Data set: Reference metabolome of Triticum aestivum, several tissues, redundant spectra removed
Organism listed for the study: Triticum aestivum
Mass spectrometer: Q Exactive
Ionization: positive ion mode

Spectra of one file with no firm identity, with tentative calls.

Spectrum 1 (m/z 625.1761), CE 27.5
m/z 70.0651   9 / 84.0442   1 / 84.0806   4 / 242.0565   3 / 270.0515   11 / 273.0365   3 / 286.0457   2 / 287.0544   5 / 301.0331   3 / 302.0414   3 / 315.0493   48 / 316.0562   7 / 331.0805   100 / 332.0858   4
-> [M]+ of C28H33O16; a weak lead is COc1cc(-c2[o+]c3cc(O)cc(O)c3cc2OC2OC(CO)C(O)C(O)C2OC2OCC(O)C(O)C2O)cc(OC)c1O or something close to it. Class: Flavonoids. Confidence 0.51.
Fragment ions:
331.0805: C17H15O7+
315.0493: C16H11O7+
287.0544: C15H11O6+
270.0515: C15H10O5+•
Candidates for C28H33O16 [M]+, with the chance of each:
COc1cc(-c2[o+]c3cc(O)cc(O)c3cc2OC2OC(CO)C(O)C(O)C2OC2OCC(O)C(O)C2O)cc(OC)c1O (7%)
COc1cc(-c2[o+]c3cc(O)cc(O)c3cc2OC2OC(COC3OCC(O)C(O)C3O)C(O)C(O)C2O)cc(OC)c1O (in silico) (4%)
something else (89%)

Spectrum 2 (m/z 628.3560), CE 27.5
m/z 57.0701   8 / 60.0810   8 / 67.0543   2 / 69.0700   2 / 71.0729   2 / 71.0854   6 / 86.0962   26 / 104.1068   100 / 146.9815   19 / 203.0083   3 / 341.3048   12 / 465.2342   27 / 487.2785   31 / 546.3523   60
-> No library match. Tentative formulas, best first: C30H56NNaO9P+ (score 0.25, explains 94%). Low-mass fragments fit 104.1068 C5H14NO+, 86.0962 C5H12N+, 71.0854 C5H11+, 60.0810 C3H10N+, 57.0701 C4H9+. Commonly read as 104.1068 (choline), 86.0962 (leucine or isoleucine immonium), though other structures fit.

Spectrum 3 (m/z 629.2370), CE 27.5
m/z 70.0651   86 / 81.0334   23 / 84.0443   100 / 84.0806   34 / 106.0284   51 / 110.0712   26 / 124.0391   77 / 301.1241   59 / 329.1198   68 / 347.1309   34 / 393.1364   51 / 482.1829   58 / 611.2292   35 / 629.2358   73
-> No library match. No confident formula. Low-mass fragments fit 124.0391 C6H6NO2+, 110.0712 C5H8N3+, 84.0806 C5H10N+, 84.0443 C4H6NO+, 81.0334 C5H5O+, 70.0651 C4H8N+. Commonly read as 110.0712 (histidine immonium), 84.0806 (lysine or pipecolate immonium), 84.0443 (glutamate or glutamine fragment), though other structures fit.

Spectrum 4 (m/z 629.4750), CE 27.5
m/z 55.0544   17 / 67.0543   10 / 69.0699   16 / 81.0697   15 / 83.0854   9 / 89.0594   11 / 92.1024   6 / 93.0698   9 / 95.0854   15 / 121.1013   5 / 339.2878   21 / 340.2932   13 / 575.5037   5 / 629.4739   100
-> Ion formula probably C37H66NaO6+.
Fragment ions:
629.4739: precursor
339.2878: C21H39O3+
121.1013: C9H13+
95.0854: C7H11+
93.0698: C7H9+
83.0854: C6H11+
81.0697: C6H9+
69.0699: C5H9+
67.0543: C5H7+
55.0544: C4H7+

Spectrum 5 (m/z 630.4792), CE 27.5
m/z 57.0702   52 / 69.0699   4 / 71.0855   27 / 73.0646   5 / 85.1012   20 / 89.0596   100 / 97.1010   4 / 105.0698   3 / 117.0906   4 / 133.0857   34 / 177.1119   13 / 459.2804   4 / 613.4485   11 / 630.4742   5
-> [M+NH4]+ of C31H64O11; a weak lead is CCCCCCCCCCCOCCOCCOCCOCCOCCOCCOCCOCCOCCOCCO or something close to it. Class: Organooxygen compounds. Confidence 0.60.
Fragment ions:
630.4742: precursor
177.1119: C8H17O4+
133.0857: C6H13O3+
117.0906: C6H13O2+
89.0596: C4H9O2+
85.1012: C6H13+
73.0646: C4H9O+
71.0855: C5H11+
69.0699: C5H9+
57.0702: C4H9+
Candidates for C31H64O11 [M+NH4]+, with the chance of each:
CCCCCCCCCCCOCCOCCOCCOCCOCCOCCOCCOCCOCCOCCO (60%)
something else (40%)

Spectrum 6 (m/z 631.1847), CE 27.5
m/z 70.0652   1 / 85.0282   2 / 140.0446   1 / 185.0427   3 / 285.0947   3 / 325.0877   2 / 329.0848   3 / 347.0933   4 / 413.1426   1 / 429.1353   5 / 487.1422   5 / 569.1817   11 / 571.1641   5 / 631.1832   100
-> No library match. No confident formula. Neutral losses: C2H4O2 to 571.1641. Low-mass fragments fit 85.0282 C4H5O2+, 70.0652 C4H8N+.

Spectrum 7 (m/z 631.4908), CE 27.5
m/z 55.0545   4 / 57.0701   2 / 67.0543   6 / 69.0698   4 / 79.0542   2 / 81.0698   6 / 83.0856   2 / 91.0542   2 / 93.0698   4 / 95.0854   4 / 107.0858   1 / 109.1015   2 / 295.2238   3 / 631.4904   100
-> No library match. Tentative formulas, best first: C39H67O6+ (score 0.18, explains 91%). Low-mass fragments fit 109.1015 C8H13+, 107.0858 C8H11+, 95.0854 C7H11+, 93.0698 C7H9+, 91.0542 C7H7+, 83.0856 C6H11+, 81.0698 C6H9+, 79.0542 C6H7+, 69.0698 C5H9+, 67.0543 C5H7+, 57.0701 C4H9+, 55.0545 C4H7+. Commonly read as 91.0542 (benzyl or tropylium), though other structures fit.

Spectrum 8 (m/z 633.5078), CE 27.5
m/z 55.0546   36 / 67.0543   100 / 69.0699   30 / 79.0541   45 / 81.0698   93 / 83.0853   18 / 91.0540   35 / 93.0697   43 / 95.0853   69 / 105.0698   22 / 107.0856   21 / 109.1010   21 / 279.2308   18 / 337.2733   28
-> Ion formula probably C39H69O6+.
Fragment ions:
337.2733: C21H37O3+
279.2308: C18H31O2+
109.1010: C8H13+
107.0856: C8H11+
105.0698: C8H9+
95.0853: C7H11+
93.0697: C7H9+
91.0540: C7H7+
83.0853: C6H11+
81.0698: C6H9+
79.0541: C6H7+
69.0699: C5H9+
67.0543: C5H7+
55.0546: C4H7+

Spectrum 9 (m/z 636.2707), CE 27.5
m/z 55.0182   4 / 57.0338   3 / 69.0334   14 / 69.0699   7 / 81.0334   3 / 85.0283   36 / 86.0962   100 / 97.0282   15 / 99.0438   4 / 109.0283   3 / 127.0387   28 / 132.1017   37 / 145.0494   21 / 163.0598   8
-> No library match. Tentative formulas, best first: C24H46NO18+ (score 0.84, explains 100%); C28H48NO11P2+ (score 0.10, explains 100%). If C24H46NO18+: peaks explained: 163.0598 C6H11O5+, 145.0494 C6H9O4+, 132.1017 C6H14NO2+, 127.0387 C6H7O3+, 99.0438 C5H7O2+, 97.0282 C5H5O2+, 86.0962 C5H12N+, 85.0283 C4H5O2+, 69.0699 C5H9+, 69.0334 C4H5O+, 55.0182 C3H3O+.

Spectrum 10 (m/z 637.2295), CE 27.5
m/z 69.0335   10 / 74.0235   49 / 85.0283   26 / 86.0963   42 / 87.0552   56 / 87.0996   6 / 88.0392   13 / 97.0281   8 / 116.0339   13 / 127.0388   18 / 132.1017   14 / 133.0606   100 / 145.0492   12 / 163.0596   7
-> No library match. Tentative formulas, best first: C22H41N2O19+ (score 0.36, explains 97%). Low-mass fragments fit 145.0492 C6H9O4+, 132.1017 C6H14NO2+, 127.0388 C6H7O3+, 116.0339 C4H6NO3+, 97.0281 C5H5O2+, 88.0392 C3H6NO2+, 87.0552 C3H7N2O+, 86.0963 C5H12N+, 85.0283 C4H5O2+, 74.0235 C2H4NO2+, 69.0335 C4H5O+. Commonly read as 86.0963 (leucine or isoleucine immonium), though other structures fit.

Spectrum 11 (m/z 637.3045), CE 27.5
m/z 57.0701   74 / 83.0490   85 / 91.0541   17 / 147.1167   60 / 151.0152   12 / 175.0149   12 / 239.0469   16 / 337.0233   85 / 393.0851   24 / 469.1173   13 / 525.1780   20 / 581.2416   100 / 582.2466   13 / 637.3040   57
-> Ion formula probably C33H51O8P2+. Confidence 0.66.
Fragment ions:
637.3040: precursor
581.2416: C29H43O8P2+ (C4H8 lost)
525.1780: C25H35O8P2+
469.1173: C21H27O8P2+
393.0851: C15H23O8P2+
337.0233: C11H15O8P2+
239.0469: C11H12O4P+
175.0149: C6H8O4P+
151.0152: C4H8O4P+
147.1167: C11H15+
91.0541: C7H7+
83.0490: C5H7O+
57.0701: C4H9+
Candidates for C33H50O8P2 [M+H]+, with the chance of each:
CC(C)(C)c1ccc(OP2(=O)OCC3(CO2)COP(=O)(Oc2ccc(C(C)(C)C)cc2C(C)(C)C)OC3)c(C(C)(C)C)c1 (49%)
something else (51%)

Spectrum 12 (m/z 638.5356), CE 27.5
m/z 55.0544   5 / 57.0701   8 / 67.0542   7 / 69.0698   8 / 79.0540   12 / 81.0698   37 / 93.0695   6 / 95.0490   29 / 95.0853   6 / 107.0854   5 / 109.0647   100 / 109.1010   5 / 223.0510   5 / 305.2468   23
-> Ion formula probably C38H72NO6+. Confidence 0.53.
Fragment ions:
305.2468: C20H33O2+
109.1010: C8H13+
109.0647: C7H9O+
107.0854: C8H11+
95.0853: C7H11+
95.0490: C6H7O+
93.0695: C7H9+
81.0698: C6H9+
79.0540: C6H7+
69.0698: C5H9+
67.0542: C5H7+
57.0701: C4H9+
55.0544: C4H7+

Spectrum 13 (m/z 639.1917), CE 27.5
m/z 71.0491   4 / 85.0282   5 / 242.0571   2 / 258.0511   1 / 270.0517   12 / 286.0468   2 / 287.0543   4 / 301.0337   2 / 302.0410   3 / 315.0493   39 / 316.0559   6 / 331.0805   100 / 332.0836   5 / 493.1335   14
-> [M+H]+ of C29H34O16; a weak lead is Tricin 7-rutinoside, COc1cc(-c2cc(=O)c3c(O)cc(OC4OC(COC5OC(C)C(O)C(O)C5O)C(O)C(O)C4O)cc3o2)cc(OC)c1O or something close to it. Class: Flavonoids. Confidence 0.53.
Fragment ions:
493.1335: C23H25O12+
331.0805: C17H15O7+
315.0493: C16H11O7+
287.0543: C15H11O6+
270.0517: C15H10O5+•
85.0282: C4H5O2+
71.0491: C4H7O+
Candidates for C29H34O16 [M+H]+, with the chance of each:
Tricin 7-rutinoside, COc1cc(-c2cc(=O)c3c(O)cc(OC4OC(COC5OC(C)C(O)C(O)C5O)C(O)C(O)C4O)cc3o2)cc(OC)c1O (34%)
something else (66%)

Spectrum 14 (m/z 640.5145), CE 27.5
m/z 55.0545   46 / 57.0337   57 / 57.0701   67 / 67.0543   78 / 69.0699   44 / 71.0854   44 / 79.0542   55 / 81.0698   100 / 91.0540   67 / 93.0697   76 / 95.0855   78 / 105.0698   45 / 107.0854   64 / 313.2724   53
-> Ion formula probably C37H70NO7+.
Fragment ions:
313.2724: C19H37O3+
107.0854: C8H11+
105.0698: C8H9+
95.0855: C7H11+
93.0697: C7H9+
91.0540: C7H7+
81.0698: C6H9+
79.0542: C6H7+
71.0854: C5H11+
69.0699: C5H9+
67.0543: C5H7+
57.0701: C4H9+
57.0337: C3H5O+
55.0545: C4H7+

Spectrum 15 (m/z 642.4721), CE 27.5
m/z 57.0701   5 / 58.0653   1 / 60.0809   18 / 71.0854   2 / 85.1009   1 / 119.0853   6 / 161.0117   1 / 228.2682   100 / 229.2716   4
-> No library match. Tentative formulas, best first: C39H64NO6+ (score 0.83, explains 88%). If C39H64NO6+: main product ions: 228.2682 C15H34N+, 119.0853 C9H11+, 57.0701 C4H9+.

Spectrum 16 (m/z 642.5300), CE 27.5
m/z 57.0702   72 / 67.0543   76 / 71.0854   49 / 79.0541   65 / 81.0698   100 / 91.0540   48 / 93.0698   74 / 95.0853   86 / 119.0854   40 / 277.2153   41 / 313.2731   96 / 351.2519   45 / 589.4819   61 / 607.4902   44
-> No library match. Tentative formulas, best first: C37H72NO7+ (score 0.89, explains 100%). If C37H72NO7+: fragment formulas: 607.4902 C37H67O6+, 589.4819 C37H65O5+, 351.2519 C21H35O4+, 313.2731 C19H37O3+, 277.2153 C18H29O2+, 119.0854 C9H11+, 95.0853 C7H11+, 93.0698 C7H9+, 91.0540 C7H7+, 81.0698 C6H9+, 79.0541 C6H7+, 71.0854 C5H11+, 67.0543 C5H7+, 57.0702 C4H9+.

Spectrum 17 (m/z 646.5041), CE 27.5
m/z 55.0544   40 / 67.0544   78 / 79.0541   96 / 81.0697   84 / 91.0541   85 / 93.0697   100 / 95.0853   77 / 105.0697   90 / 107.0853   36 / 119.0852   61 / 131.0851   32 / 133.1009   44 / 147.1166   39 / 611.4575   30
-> Ion formula probably C39H68NO6+.
Fragment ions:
147.1166: C11H15+
133.1009: C10H13+
131.0851: C10H11+
119.0852: C9H11+
107.0853: C8H11+
105.0697: C8H9+
95.0853: C7H11+
93.0697: C7H9+
91.0541: C7H7+
81.0697: C6H9+
79.0541: C6H7+
67.0544: C5H7+
55.0544: C4H7+

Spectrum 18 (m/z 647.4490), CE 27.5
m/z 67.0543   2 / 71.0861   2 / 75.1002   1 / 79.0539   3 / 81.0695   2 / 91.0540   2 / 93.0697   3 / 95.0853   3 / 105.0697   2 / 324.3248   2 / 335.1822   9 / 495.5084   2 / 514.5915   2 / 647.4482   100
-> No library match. Tentative formulas, best first: C36H64NaO8+ (score 0.48, explains 68%). Low-mass fragments fit 105.0697 C8H9+, 95.0853 C7H11+, 93.0697 C7H9+, 91.0540 C7H7+, 81.0695 C6H9+, 79.0539 C6H7+, 67.0543 C5H7+. Commonly read as 91.0540 (benzyl or tropylium), though other structures fit.

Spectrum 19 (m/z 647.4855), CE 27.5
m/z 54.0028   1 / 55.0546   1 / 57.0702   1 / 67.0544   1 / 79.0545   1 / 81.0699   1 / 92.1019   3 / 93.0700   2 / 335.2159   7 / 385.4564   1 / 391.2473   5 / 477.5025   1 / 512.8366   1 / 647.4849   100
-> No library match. No confident formula. Low-mass fragments fit 93.0700 C7H9+, 81.0699 C6H9+, 79.0545 C6H7+, 67.0544 C5H7+, 57.0702 C4H9+, 55.0546 C4H7+.

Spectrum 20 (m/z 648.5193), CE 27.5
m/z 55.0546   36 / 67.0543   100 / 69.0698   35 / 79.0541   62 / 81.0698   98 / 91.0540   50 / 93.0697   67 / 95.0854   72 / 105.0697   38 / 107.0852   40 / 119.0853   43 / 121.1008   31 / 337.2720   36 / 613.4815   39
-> Ion formula probably C39H70NO6+.
Fragment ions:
613.4815: C39H65O5+ (H2O + NH3 lost)
121.1008: C9H13+
119.0853: C9H11+
107.0852: C8H11+
105.0697: C8H9+
95.0854: C7H11+
93.0697: C7H9+
91.0540: C7H7+
81.0698: C6H9+
79.0541: C6H7+
69.0698: C5H9+
67.0543: C5H7+
55.0546: C4H7+

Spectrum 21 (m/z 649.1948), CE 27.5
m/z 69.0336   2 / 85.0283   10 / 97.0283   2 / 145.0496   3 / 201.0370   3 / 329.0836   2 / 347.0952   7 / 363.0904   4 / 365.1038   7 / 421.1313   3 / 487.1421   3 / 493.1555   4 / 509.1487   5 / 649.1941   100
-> [M+Na]+ of C25H38O18; a weak lead is COc1cc(OC2OC(COC3OC(COC4OC(CO)C(O)C(O)C4O)C(O)C(O)C3O)C(O)C(O)C2O)ccc1O or something close to it. Confidence 0.51.
Fragment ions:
649.1941: precursor
493.1555: C20H29O14+
487.1421: C19H28NaO13+
421.1313: C15H26NaO12+
365.1038: C12H22NaO11+
347.0952: C12H20NaO10+
329.0836: C12H18NaO9+
201.0370: C6H10NaO6+
145.0496: C6H9O4+
97.0283: C5H5O2+
85.0283: C4H5O2+
69.0336: C4H5O+

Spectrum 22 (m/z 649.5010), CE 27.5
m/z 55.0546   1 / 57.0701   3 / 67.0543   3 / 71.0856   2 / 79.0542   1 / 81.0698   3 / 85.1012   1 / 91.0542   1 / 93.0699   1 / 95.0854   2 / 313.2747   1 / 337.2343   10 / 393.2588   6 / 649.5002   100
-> Ion formula probably C37H70NaO7+.
Fragment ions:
649.5002: precursor
337.2343: C18H34NaO4+
95.0854: C7H11+
93.0699: C7H9+
91.0542: C7H7+
85.1012: C6H13+
81.0698: C6H9+
79.0542: C6H7+
71.0856: C5H11+
67.0543: C5H7+
57.0701: C4H9+
55.0546: C4H7+

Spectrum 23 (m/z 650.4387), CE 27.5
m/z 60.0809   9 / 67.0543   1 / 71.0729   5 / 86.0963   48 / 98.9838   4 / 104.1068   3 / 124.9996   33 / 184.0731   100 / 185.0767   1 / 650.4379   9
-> Likely the lipid PC 25:1;O (C33H65NO9P, [M]+). Confidence 0.70.
Fragment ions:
650.4379: precursor
184.0731: C5H15NO4P+
124.9996: C2H6O4P+
86.0963: C5H12N+
60.0809: C3H10N+

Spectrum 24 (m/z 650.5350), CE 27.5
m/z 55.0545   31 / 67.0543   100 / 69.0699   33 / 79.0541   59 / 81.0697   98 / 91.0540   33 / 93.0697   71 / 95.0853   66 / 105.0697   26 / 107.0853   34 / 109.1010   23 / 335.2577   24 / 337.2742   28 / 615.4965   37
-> Ion formula probably C39H72NO6+.
Fragment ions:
615.4965: C39H67O5+ (H2O + NH3 lost)
337.2742: C21H37O3+
335.2577: C21H35O3+
109.1010: C8H13+
107.0853: C8H11+
105.0697: C8H9+
95.0853: C7H11+
93.0697: C7H9+
91.0540: C7H7+
81.0697: C6H9+
79.0541: C6H7+
69.0699: C5H9+
67.0543: C5H7+
55.0545: C4H7+

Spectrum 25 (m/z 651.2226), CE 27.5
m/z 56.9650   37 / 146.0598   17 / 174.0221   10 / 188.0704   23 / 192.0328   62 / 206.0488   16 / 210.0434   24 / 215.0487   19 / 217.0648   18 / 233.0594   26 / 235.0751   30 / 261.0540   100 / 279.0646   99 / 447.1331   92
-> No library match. No confident formula.

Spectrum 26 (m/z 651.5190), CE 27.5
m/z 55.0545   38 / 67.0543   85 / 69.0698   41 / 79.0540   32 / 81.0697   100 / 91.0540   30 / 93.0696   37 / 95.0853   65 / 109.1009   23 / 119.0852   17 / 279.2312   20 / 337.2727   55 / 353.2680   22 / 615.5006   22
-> Ion formula probably C39H71O7+.
Fragment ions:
353.2680: C21H37O4+
337.2727: C21H37O3+
279.2312: C18H31O2+
119.0852: C9H11+
109.1009: C8H13+
95.0853: C7H11+
93.0696: C7H9+
91.0540: C7H7+
81.0697: C6H9+
79.0540: C6H7+
69.0698: C5H9+
67.0543: C5H7+
55.0545: C4H7+

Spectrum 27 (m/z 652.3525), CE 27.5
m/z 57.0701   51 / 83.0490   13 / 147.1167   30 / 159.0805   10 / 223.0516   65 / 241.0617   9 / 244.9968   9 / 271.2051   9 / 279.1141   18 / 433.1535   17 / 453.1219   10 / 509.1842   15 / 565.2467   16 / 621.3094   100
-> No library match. Tentative formulas, best first: C34H56NO7P2+ (score 0.36, explains 97%). Neutral losses: CH5N to 621.3094. Low-mass fragments fit 147.1167 C11H15+, 83.0490 C5H7O+, 57.0701 C4H9+.

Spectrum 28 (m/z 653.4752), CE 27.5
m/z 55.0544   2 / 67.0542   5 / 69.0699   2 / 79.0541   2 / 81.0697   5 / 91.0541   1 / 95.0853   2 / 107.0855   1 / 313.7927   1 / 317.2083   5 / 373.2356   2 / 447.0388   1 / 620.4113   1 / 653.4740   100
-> Ion formula probably C39H66NaO6+.
Fragment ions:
653.4740: precursor
317.2083: C18H30NaO3+
107.0855: C8H11+
95.0853: C7H11+
91.0541: C7H7+
81.0697: C6H9+
79.0541: C6H7+
69.0699: C5H9+
67.0542: C5H7+
55.0544: C4H7+

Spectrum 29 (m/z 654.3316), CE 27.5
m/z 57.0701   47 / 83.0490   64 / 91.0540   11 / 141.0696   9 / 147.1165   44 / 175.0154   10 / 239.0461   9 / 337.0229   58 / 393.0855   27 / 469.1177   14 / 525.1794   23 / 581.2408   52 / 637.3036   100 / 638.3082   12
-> [M+NH4]+ of C33H50O8P2; best candidate, uncertain: CC(C)(C)c1ccc(OP2(=O)OCC3(CO2)COP(=O)(Oc2ccc(C(C)(C)C)cc2C(C)(C)C)OC3)c(C(C)(C)C)c1. Confidence 0.51.
Fragment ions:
637.3036: C33H51O8P2+ (NH3 lost)
581.2408: C29H43O8P2+ (C4H11N lost)
525.1794: C25H35O8P2+
469.1177: C21H27O8P2+
393.0855: C15H23O8P2+
337.0229: C11H15O8P2+
239.0461: C11H12O4P+
175.0154: C6H8O4P+
147.1165: C11H15+
141.0696: C11H9+
91.0540: C7H7+
83.0490: C5H7O+
57.0701: C4H9+
Candidates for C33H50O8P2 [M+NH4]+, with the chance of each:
CC(C)(C)c1ccc(OP2(=O)OCC3(CO2)COP(=O)(Oc2ccc(C(C)(C)C)cc2C(C)(C)C)OC3)c(C(C)(C)C)c1 (51%)
something else (49%)
